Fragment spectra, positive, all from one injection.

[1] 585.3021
  110.0712, 1.000 (C5H8N3+)
  168.0769, 0.959 (C7H10N3O2+)
  176.1070, 0.754 (C11H14NO+)
  187.1441, 0.523 (C9H19N2O2+)
  196.0717, 0.978 (C8H10N3O3+)
  239.1141, 0.463 (C10H15N4O3+)
  253.0933, 0.527 (C10H13N4O4+)
  279.1089, 0.653 (C12H15N4O4+)
  297.1194, 0.877 (C12H17N4O5+)
  343.1769, 0.357
-> Ion C29H41N6O7+, likely [M+H]+ of C29H40N6O7; structure open. Class: Peptidomimetics. Retention 561 s.

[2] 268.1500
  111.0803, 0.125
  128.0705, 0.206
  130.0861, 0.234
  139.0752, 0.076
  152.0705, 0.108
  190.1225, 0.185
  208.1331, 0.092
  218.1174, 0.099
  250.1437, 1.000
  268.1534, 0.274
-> Fragments with one fitting formula: 130.0861 C6H12NO2+, 128.0705 C6H10NO2+, 111.0803 C7H11O+. Retention 562 s.

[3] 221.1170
  161.0598, 0.143 (C10H9O2+ (loss of C3H8O))
  161.0962, 0.379 (C11H13O+ (loss of C2H4O2))
  175.1117, 0.192 (C12H15O+ (loss of CH2O2))
  193.1007, 0.156
  197.0385, 0.169
  201.0334, 0.233
  203.1064, 0.211 (C13H15O2+ (loss of H2O))
  211.0542, 0.296
  215.0493, 0.338
  221.1135, 1.000
-> Tentative composition C13H17O3+. Retention 565 s.

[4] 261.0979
  173.0960, 0.142
  174.1029, 0.757 (C10H12N3+ (loss of C2HNO3))
  200.0819, 0.951 (C11H10N3O+ (loss of CH3NO2))
  201.0905, 0.241
  201.1267, 0.170
  215.1028, 0.139
  216.0766, 1.000 (C11H10N3O2+ (loss of CH3NO))
  243.1351, 0.149
  246.1029, 0.129
  261.0946, 0.473
-> Ion C12H13N4O3+, likely [M+H]+ of C12H12N4O3; structure open. This scan alone may not settle the call. Retention 571 s.

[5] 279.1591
  133.0650, 0.296 (C9H9O+)
  174.1488, 0.538
  175.1115, 0.459 (C12H15O+)
  177.0907, 0.308 (C11H13O2+)
  195.0910, 1.000
  201.0900, 0.316 (C13H13O2+ (loss of C3H10O2))
  219.1002, 0.605
  219.1379, 0.393 (C14H19O2+ (loss of C2H4O2))
  237.1091, 0.318
  279.1583, 0.947 (C16H23O4+ precursor)
-> Ion C16H23O4+, likely [M+H]+ of C16H22O4; structure open. Retention 572 s.

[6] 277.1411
  161.0962, 0.016 (C11H13O+)
  175.1114, 0.015 (C12H15O+)
  203.1059, 0.019 (C13H15O2+ (loss of CH7NaO2))
  217.0827, 0.022 (C11H14NaO3+ (loss of C3H8O))
  217.1221, 0.037 (C14H17O2+ (loss of H5NaO2))
  231.1361, 0.018 (C13H20NaO2+ (loss of CH2O2))
  249.0672, 0.017
  259.1057, 0.016
  259.1317, 0.019
  277.1409, 1.000 (C14H22NaO4+ precursor)
-> Tentative composition C14H22NaO4+. This scan alone may not settle the call. Retention 581 s.

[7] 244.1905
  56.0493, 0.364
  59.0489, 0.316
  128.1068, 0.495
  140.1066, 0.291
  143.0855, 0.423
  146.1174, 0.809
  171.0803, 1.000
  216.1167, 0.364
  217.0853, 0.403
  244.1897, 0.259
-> Tentative composition C13H26NO3+. Retention 588 s.

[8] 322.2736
  69.0697, 0.725 (C5H9+)
  101.0595, 0.726 (C5H9O2+)
  116.0705, 0.198 (C5H10NO2+)
  118.0861, 0.850 (C5H12NO2+)
  130.0862, 0.553 (C6H12NO2+)
  166.1591, 0.160 (C11H20N+)
  184.1333, 1.000 (C10H18NO2+)
  186.1489, 0.590 (C10H20NO2+)
  252.1959, 0.445 (C15H26NO2+ (loss of C5H10))
  254.2116, 0.659 (C15H28NO2+ (loss of C5H8))
-> Ion C20H36NO2+, likely [M+H]+ of C20H35NO2; structure open. Retention 596 s.

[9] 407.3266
  69.0697, 0.102 (C5H9+)
  72.0806, 0.114 (C4H10N+)
  154.0863, 0.182 (C8H12NO2+)
  171.1128, 0.108 (C8H15N2O2+)
  186.1125, 0.516 (C9H16NO3+)
  203.1390, 1.000 (C9H19N2O3+)
  215.1391, 0.126 (C10H19N2O3+)
  269.1861, 0.350 (C14H25N2O3+)
  271.2017, 0.301 (C14H27N2O3+)
  339.2642, 0.207 (C19H35N2O3+ (loss of C5H8))
-> Tentative composition C24H43N2O3+. Retention 597 s.

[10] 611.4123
  72.0806, 0.290 (C4H10N+)
  86.0962, 0.285 (C5H12N+)
  157.1335, 0.659 (C8H17N2O+)
  185.1284, 1.000 (C9H17N2O2+)
  185.1647, 0.696 (C10H21N2O+)
  213.1596, 0.636 (C11H21N2O2+)
  215.1389, 0.267 (C10H19N2O3+)
  239.1751, 0.109 (C13H23N2O2+)
  284.1968, 0.405 (C14H26N3O3+)
  328.2229, 0.172 (C16H30N3O4+)
-> Ion C30H55N6O7+, likely [M+H]+ of C30H54N6O7; structure open. Class: Carboxylic acids and derivatives. Retention 608 s.

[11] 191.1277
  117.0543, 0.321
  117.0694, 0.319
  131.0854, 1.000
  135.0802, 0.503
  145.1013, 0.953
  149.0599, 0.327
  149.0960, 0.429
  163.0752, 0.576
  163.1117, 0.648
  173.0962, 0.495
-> Composition C9H19O4+; not identified further. This scan alone may not settle the call. Retention 608 s.

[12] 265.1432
  122.0710, 1.000
  123.0793, 0.632 (C8H11O+)
  187.1118, 0.392 (C13H15O+ (loss of C2H6O3))
  189.0724, 0.369
  191.0699, 0.944 (C11H11O3+ (loss of C4H10O))
  191.1059, 0.494 (C12H15O2+ (loss of C3H6O2))
  205.1219, 0.680 (C13H17O2+ (loss of C2H4O2))
  207.0289, 0.400
  247.1297, 0.461
  265.1414, 0.604 (C15H21O4+ precursor)
-> Ion C15H21O4+, likely [M+H]+ of C15H20O4; structure open. Retention 614 s.

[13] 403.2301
  331.2093, 1.000 (C15H32NaO6+ (loss of C3H4O2))
  332.2126, 0.120
  403.2309, 0.698 (C18H36NaO8+ precursor)
-> Ion C18H36NaO8+, likely [M+Na]+ of C18H36O8; structure open. Retention 615 s.
Chance of each structure for C18H36O8 [M+Na]+: CC(O)COC(C)COC(C)COC(C)COC(C)COCCC(=O)O (30%); CCC(C)COCCOCCOCCOCCOCCOCCC(=O)O (12%); CC(O)COC(C)COC(C)COC(C)COC(C)COC(C)C(=O)O (in silico) (3%); none of these (55%)

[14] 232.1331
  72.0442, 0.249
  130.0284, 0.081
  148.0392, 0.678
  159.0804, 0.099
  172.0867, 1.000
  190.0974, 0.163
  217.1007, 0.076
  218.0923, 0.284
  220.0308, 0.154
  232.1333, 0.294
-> Ion C14H18NO2+, likely [M+H]+ of C14H17NO2; structure open. Retention 628 s.

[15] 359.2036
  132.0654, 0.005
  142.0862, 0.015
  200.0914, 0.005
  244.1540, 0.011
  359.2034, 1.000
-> Composition C16H32NaO7+; not identified further. Another ion of the same compound would help confirm this. Retention 635 s.

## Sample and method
Source given for the study: environmental samples
Acquired on: Q Exactive
Preparation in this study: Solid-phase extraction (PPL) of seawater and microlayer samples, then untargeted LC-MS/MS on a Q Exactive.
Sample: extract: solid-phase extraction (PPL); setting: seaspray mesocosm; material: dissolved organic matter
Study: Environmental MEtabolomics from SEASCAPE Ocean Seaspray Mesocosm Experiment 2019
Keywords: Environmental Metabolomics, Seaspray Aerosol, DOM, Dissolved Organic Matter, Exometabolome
